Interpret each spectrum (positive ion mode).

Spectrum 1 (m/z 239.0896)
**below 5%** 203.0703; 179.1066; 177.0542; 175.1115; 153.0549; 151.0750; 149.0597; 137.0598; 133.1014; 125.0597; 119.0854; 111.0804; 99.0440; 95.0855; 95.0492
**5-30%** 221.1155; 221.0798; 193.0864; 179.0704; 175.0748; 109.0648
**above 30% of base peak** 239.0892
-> Likely formula C10H16O5 ([M+Na]+, ion C10H16NaO5+). This scan alone may not settle the call. Confidence 0.85. RT 1.2 min.
Peaks:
  95.0492: C6H7O+ (C4H9NaO4 lost)
  95.0855: C7H11+ (C3H5NaO5 lost)
  99.0440: C5H7O2+ (C5H9NaO3 lost)
  109.0648: C7H9O+ (C3H7NaO4 lost)
  111.0804: C7H11O+ (C3H5NaO4 lost)
  119.0854: C9H11+ (CH5NaO5 lost)
  125.0597: C7H9O2+ (C3H7NaO3 lost)
  137.0598: C8H9O2+ (C2H7NaO3 lost)
  149.0597: C9H9O2+ (CH7NaO3 lost)
  151.0750: C9H11O2+ (CH5NaO3 lost)
  153.0549: C8H9O3+ (C2H7NaO2 lost)
  179.0704: C10H11O3+ (H5NaO2 lost)
  239.0892: C10H16NaO5+ precursor

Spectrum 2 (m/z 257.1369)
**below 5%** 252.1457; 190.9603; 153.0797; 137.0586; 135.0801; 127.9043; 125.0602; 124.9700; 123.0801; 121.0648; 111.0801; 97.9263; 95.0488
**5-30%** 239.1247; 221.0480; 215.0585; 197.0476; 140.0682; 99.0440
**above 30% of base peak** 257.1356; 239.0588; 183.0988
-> Tentative composition C11H22NaO5+. Confidence 0.71. RT 1.6 min.
Peaks:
  95.0488: C6H7O+ (C5H15NaO4 lost)
  99.0440: C5H7O2+ (C6H15NaO3 lost)
  111.0801: C7H11O+ (C4H11NaO4 lost)
  121.0648: C8H9O+ (C3H13NaO4 lost)
  125.0602: C7H9O2+ (C4H13NaO3 lost)
  183.0988: C8H16NaO3+ (C3H6O2 lost)
  239.1247: C11H20NaO4+ (H2O lost)
  257.1356: C11H22NaO5+ precursor

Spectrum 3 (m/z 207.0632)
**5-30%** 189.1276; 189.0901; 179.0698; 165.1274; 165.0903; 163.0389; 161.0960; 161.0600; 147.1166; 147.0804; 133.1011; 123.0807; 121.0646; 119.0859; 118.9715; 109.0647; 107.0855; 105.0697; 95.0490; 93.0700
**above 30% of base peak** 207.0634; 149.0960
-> Tentative composition C9H12NaO4+. This ion alone may not settle the call. RT 1.0 min.

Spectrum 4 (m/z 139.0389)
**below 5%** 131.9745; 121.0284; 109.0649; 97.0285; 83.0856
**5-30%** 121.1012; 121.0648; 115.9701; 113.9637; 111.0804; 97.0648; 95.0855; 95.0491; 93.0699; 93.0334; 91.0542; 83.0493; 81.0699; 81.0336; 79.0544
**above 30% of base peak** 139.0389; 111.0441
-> The ion is C7H7O3+. RT 1.5 min.

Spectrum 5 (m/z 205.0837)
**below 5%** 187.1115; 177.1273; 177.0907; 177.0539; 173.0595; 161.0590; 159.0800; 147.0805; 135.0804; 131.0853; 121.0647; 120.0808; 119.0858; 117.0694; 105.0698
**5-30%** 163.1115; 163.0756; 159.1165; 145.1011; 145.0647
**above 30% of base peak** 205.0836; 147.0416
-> Tentative composition C10H14NaO3+. Confidence 0.73. RT 1.3 min.
Candidates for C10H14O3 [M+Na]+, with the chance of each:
  2,2,6-trimethyl-7,7a-dihydro-3aH-1,3-benzodioxol-4-one, CC1=CC(=O)C2OC(C)(C)OC2C1: 9%
  2,2-dimethyl-4,4a,8,8a-tetrahydro-1,3-benzodioxin-5-one, CC1(C)OCC2C(=O)C=CCC2O1: 7%
  5-[(4S)-2,2-dimethyl-1,3-dioxolan-4-yl]penta-2,4-dienal, CC1(C)OCC(C=CC=CC=O)O1: 6%
  2,2,3a-trimethyl-4,7a-dihydro-1,3-benzodioxol-5-one, CC1(C)OC2C=CC(=O)CC2(C)O1: 4%
  2,2,7a-trimethyl-3a,4-dihydro-1,3-benzodioxol-5-one, CC1(C)OC2CC(=O)C=CC2(C)O1: 3%
  something else: 71%
Peaks:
  117.0694: C9H9+ (CH5NaO3 lost)
  145.0647: C10H9O+ (H5NaO2 lost)
  147.0416: C7H8NaO2+ (C3H6O lost)
  147.0805: C10H11O+ (H3NaO2 lost)
  163.0756: C10H11O2+ (H3NaO lost)
  205.0836: C10H14NaO3+ precursor

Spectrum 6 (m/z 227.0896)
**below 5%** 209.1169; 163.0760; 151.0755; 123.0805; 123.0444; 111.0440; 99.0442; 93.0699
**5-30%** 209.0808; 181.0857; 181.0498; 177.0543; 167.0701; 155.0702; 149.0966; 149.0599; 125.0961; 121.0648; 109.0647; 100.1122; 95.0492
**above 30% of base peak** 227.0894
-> Tentative composition C9H16NaO5+. Confidence 0.56. RT 1.4 min.
Peaks:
  93.0699: C7H9+ (C2H7NaO5 lost)
  95.0492: C6H7O+ (C3H9NaO4 lost)
  99.0442: C5H7O2+ (C4H9NaO3 lost)
  109.0647: C7H9O+ (C2H7NaO4 lost)
  111.0440: C6H7O2+ (C3H9NaO3 lost)
  121.0648: C8H9O+ (CH7NaO4 lost)
  123.0444: C7H7O2+ (C2H9NaO3 lost)
  149.0599: C9H9O2+ (H7NaO3 lost)
  151.0755: C9H11O2+ (H5NaO3 lost)
  155.0702: C8H11O3+ (CH5NaO2 lost)
  167.0701: C9H11O3+ (H5NaO2 lost)
  227.0894: C9H16NaO5+ precursor

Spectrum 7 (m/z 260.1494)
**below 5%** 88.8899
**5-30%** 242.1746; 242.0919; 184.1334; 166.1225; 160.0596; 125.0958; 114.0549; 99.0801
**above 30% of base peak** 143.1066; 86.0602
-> Tentative composition C12H22NO5+. Confidence 0.51. RT 1.1 min.
Peaks:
  86.0602: C4H8NO+ (C8H14O4 lost)
  99.0801: C6H11O+ (C6H11NO4 lost)
  114.0549: C5H8NO2+ (C7H14O3 lost)
  143.1066: C8H15O2+ (C4H7NO3 lost)
  160.0596: C6H10NO4+ (C6H12O lost)
  166.1225: C10H16NO+ (C2H6O4 lost)
  184.1334: C10H18NO2+ (C2H4O3 lost)

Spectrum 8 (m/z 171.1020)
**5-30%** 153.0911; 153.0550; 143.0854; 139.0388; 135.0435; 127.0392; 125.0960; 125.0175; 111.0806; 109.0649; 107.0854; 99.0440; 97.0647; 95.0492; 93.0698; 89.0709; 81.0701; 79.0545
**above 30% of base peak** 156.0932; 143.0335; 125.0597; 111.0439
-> Likely formula C9H14O3 ([M+H]+, ion C9H15O3+). Confidence 0.78. RT 1.1 min.
Candidates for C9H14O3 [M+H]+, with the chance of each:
  4-hydroxybut-2-enyl 2-methylbut-2-enoate, CC=C(C)C(=O)OCC=CCO: 15%
  4-hydroxybut-2-enyl 3-methylbut-2-enoate, CC(C)=CC(=O)OCC=CCO: 7%
  2-(Diethoxymethyl)furan, CCOC(OCC)c1ccco1: 4%
  something else: 74%
Peaks:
  79.0545: C6H7+ (C3H8O3 lost)
  81.0701: C6H9+ (C3H6O3 lost)
  93.0698: C7H9+ (C2H6O3 lost)
  95.0492: C6H7O+ (C3H8O2 lost)
  97.0647: C6H9O+ (C3H6O2 lost)
  99.0440: C5H7O2+ (C4H8O lost)
  107.0854: C8H11+ (CH2O2 + H2O lost)
  109.0649: C7H9O+ (C2H6O2 lost)
  111.0439: C6H7O2+ (C3H8O lost)
  111.0806: C7H11O+ (C2H4O2 lost)
  125.0597: C7H9O2+ (C2H6O lost)
  127.0392: C6H7O3+ (C3H8 lost)
  153.0911: C9H13O2+ (H2O lost)

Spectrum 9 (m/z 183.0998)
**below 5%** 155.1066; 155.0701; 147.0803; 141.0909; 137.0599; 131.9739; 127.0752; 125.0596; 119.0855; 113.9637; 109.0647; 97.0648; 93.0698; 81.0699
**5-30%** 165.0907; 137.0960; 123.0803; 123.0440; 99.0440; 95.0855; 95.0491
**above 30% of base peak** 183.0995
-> Small ions: 155.1066 C9H15O2+, 155.0701 C8H11O3+, 141.0909 C8H13O2+, 137.0960 C9H13O+, 137.0599 C8H9O2+, 127.0752 C7H11O2+, 125.0596 C7H9O2+, 123.0440 C7H7O2+, 119.0855 C9H11+, 109.0647 C7H9O+, 99.0440 C5H7O2+, 97.0648 C6H9O+, 95.0855 C7H11+, 95.0491 C6H7O+, 93.0698 C7H9+, 81.0699 C6H9+. RT 1.0 min.

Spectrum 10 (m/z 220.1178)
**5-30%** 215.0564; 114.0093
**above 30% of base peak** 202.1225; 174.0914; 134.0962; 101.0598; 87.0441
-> Tentative composition C9H18NO5+. This scan alone may not settle the call. RT 1.0 min.

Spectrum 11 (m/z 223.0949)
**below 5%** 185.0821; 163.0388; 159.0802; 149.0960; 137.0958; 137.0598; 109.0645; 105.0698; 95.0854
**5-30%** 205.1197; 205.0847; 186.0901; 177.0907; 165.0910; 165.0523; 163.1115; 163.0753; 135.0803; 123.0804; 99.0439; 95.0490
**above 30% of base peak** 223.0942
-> Likely formula C10H16O4 ([M+Na]+, ion C10H16NaO4+). This scan alone may not settle the call. Confidence 0.76. RT 1.1 min.
Peaks:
  95.0490: C6H7O+ (C4H9NaO3 lost)
  95.0854: C7H11+ (C3H5NaO4 lost)
  99.0439: C5H7O2+ (C5H9NaO2 lost)
  105.0698: C8H9+ (C2H7NaO4 lost)
  109.0645: C7H9O+ (C3H7NaO3 lost)
  137.0598: C8H9O2+ (C2H7NaO2 lost)
  137.0958: C9H13O+ (CH3NaO3 lost)
  149.0960: C10H13O+ (H3NaO3 lost)
  163.0753: C10H11O2+ (H5NaO2 lost)
  165.0523: C7H10NaO3+ (C3H6O lost)
  165.0910: C10H13O2+ (H3NaO2 lost)
  223.0942: C10H16NaO4+ precursor

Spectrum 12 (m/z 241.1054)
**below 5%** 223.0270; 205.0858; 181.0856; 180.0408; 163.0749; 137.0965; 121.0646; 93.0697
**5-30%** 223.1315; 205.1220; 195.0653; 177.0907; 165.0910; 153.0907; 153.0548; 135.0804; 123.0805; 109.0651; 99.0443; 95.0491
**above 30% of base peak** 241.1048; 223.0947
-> Tentative composition C10H18NaO5+. This ion alone may not settle the call. Confidence 0.70. RT 1.0 min.
Peaks:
  93.0697: C7H9+ (C3H9NaO5 lost)
  95.0491: C6H7O+ (C4H11NaO4 lost)
  99.0443: C5H7O2+ (C5H11NaO3 lost)
  109.0651: C7H9O+ (C3H9NaO4 lost)
  121.0646: C8H9O+ (C2H9NaO4 lost)
  137.0965: C9H13O+ (CH5NaO4 lost)
  153.0548: C8H9O3+ (C2H9NaO2 lost)
  153.0907: C9H13O2+ (CH5NaO3 lost)
  163.0749: C10H11O2+ (H7NaO3 lost)
  165.0910: C10H13O2+ (H5NaO3 lost)
  181.0856: C10H13O3+ (H5NaO2 lost)
  223.0947: C10H16NaO4+ (H2O lost)
  241.1048: C10H18NaO5+ precursor

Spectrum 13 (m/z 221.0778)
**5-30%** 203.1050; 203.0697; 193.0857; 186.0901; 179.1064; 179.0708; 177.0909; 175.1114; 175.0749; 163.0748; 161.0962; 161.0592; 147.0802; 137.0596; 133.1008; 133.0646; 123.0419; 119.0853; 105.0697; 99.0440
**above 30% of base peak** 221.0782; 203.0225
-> Tentative composition C10H14NaO4+. This scan alone may not settle the call. RT 1.5 min.

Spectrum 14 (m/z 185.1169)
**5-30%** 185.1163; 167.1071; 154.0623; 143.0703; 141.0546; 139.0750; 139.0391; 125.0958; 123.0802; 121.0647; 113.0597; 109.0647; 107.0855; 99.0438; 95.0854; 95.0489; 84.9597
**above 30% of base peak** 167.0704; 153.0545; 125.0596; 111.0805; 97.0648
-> Likely formula C10H16O3 ([M+H]+, ion C10H17O3+). Confidence 0.86. RT 1.1 min.
Peaks:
  95.0489: C6H7O+ (C4H10O2 lost)
  95.0854: C7H11+ (C3H6O3 lost)
  97.0648: C6H9O+ (C4H8O2 lost)
  99.0438: C5H7O2+ (C5H10O lost)
  107.0855: C8H11+ (C2H6O3 lost)
  109.0647: C7H9O+ (C3H8O2 lost)
  111.0805: C7H11O+ (C3H6O2 lost)
  113.0597: C6H9O2+ (C4H8O lost)
  121.0647: C8H9O+ (C2H8O2 lost)
  125.0596: C7H9O2+ (C3H8O lost)
  139.0750: C8H11O2+ (C2H6O lost)
  141.0546: C7H9O3+ (C3H8 lost)
  143.0703: C7H11O3+ (C3H6 lost)
  167.1071: C10H15O2+ (H2O lost)
  185.1163: C10H17O3+ precursor

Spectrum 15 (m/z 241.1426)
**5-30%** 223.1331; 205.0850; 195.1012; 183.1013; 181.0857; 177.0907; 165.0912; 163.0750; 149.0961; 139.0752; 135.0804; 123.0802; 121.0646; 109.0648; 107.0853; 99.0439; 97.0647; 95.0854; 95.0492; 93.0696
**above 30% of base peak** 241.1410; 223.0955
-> Mass differences fit H2O to 223.1331, C2H6O to 195.1012, C6H10O4 to 95.0854. Small ions: 165.0912 C10H13O2+, 149.0961 C10H13O+, 121.0646 C8H9O+, 109.0648 C7H9O+, 107.0853 C8H11+, 99.0439 C5H7O2+, 97.0647 C6H9O+, 95.0854 C7H11+, 95.0492 C6H7O+, 93.0696 C7H9+. RT 1.6 min.

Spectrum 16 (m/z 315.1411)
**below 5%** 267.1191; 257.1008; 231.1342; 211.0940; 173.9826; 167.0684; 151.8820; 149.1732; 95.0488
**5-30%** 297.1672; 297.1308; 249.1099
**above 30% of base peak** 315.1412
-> Tentative composition C13H24NaO7+. Confidence 0.61. RT 1.1 min.
Peaks:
  95.0488: C6H7O+
  167.0684: C7H12NaO3+ (C6H12O4 lost)
  211.0940: C9H16NaO4+ (C4H8O3 lost)
  267.1191: C12H20NaO5+ (CH4O2 lost)
  297.1308: C13H22NaO6+ (H2O lost)
  315.1412: C13H24NaO7+ precursor

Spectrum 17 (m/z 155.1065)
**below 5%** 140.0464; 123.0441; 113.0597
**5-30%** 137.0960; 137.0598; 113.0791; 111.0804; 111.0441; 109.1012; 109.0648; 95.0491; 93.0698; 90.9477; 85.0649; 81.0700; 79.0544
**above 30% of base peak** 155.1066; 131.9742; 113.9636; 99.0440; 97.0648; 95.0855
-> Likely formula C9H14O2 ([M+H]+, ion C9H15O2+). Confidence 0.85. RT 1.0 min.
Peaks:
  79.0544: C6H7+ (C3H8O2 lost)
  81.0700: C6H9+ (C3H6O2 lost)
  85.0649: C5H9O+ (C4H6O lost)
  93.0698: C7H9+ (C2H6O2 lost)
  95.0491: C6H7O+ (C3H8O lost)
  95.0855: C7H11+ (C2H4O2 lost)
  97.0648: C6H9O+ (C3H6O lost)
  99.0440: C5H7O2+ (C4H8 lost)
  109.0648: C7H9O+ (C2H6O lost)
  109.1012: C8H13+ (CH2O2 lost)
  111.0441: C6H7O2+ (C3H8 lost)
  111.0804: C7H11O+ (C2H4O lost)
  113.0597: C6H9O2+ (C3H6 lost)
  137.0960: C9H13O+ (H2O lost)
  155.1066: C9H15O2+ precursor

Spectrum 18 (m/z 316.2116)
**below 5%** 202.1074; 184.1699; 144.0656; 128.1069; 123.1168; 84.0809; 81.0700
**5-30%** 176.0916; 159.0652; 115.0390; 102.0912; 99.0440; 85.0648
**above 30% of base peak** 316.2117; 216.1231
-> [M+H]+ of C16H29NO5; best candidate, uncertain: COC(=O)CCC(=O)OCCN1C(C)(C)CC(O)CC1(C)C. Confidence 0.66. RT 1.3 min.
Candidates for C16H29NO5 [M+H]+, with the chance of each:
  COC(=O)CCC(=O)OCCN1C(C)(C)CC(O)CC1(C)C: 66%
  C=C(CC(=O)OC)OOCCN1C(C)(C)CC(O)CC1(C)C: 6%
  COC(=O)CCC(=O)OCCN1C(C)(C)CCC(O)C1(C)C: 3%
  something else: 25%
Peaks:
  84.0809: C5H10N+
  85.0648: C5H9O+
  99.0440: C5H7O2+
  102.0912: C5H12NO+
  115.0390: C5H7O3+
  159.0652: C7H11O4+ (C9H19NO lost)
  176.0916: C7H14NO4+ (C9H16O lost)
  216.1231: C10H18NO4+ (C6H12O lost)
  316.2117: C16H30NO5+ precursor

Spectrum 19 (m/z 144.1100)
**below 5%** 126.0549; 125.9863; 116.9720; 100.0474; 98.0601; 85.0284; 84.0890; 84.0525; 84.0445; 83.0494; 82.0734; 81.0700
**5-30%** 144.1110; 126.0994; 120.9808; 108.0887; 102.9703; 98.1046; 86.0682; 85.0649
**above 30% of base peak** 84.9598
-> The ion is C8H15O2+. The selected precursor is its M+1 isotope peak. RT 1.0 min.

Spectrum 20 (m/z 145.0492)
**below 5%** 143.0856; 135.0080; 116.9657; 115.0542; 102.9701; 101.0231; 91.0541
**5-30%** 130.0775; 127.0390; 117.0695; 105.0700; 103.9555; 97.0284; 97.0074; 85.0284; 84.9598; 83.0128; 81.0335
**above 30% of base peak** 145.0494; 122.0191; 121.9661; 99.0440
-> The ion is C6H9O4+. This scan alone may not settle the call. Much of the strong signal is not assigned to this ion. RT 1.1 min.

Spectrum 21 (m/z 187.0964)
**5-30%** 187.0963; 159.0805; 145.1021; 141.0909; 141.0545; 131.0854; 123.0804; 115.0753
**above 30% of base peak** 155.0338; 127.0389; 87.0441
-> Tentative composition C9H15O4+. Confidence 0.83. RT 1.5 min.
Peaks:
  87.0441: C4H7O2+ (C5H8O2 lost)
  115.0753: C6H11O2+ (C3H4O2 lost)
  127.0389: C6H7O3+ (C3H8O lost)
  141.0545: C7H9O3+ (C2H6O lost)
  141.0909: C8H13O2+ (CH2O2 lost)
  187.0963: C9H15O4+ precursor

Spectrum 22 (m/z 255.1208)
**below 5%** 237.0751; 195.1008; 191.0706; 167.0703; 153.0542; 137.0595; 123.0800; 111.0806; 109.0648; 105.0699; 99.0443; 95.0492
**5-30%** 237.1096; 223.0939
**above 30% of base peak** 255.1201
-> Tentative composition C11H20NaO5+. Confidence 0.60. RT 1.0 min.
Peaks:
  95.0492: C6H7O+ (C5H13NaO4 lost)
  99.0443: C5H7O2+ (C6H13NaO3 lost)
  105.0699: C8H9+ (C3H11NaO5 lost)
  109.0648: C7H9O+ (C4H11NaO4 lost)
  111.0806: C7H11O+ (C4H9NaO4 lost)
  137.0595: C8H9O2+ (C3H11NaO3 lost)
  153.0542: C8H9O3+ (C3H11NaO2 lost)
  167.0703: C9H11O3+ (C2H9NaO2 lost)
  195.1008: C11H15O3+ (H5NaO2 lost)
  223.0939: C10H16NaO4+ (CH4O lost)
  237.1096: C11H18NaO4+ (H2O lost)
  255.1201: C11H20NaO5+ precursor

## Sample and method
Organism listed for the study: Homo sapiens
MS platform: Q Exactive
Extract: ethanol
Setting: house
Material: surface swab
Study: Homechem LCMS data
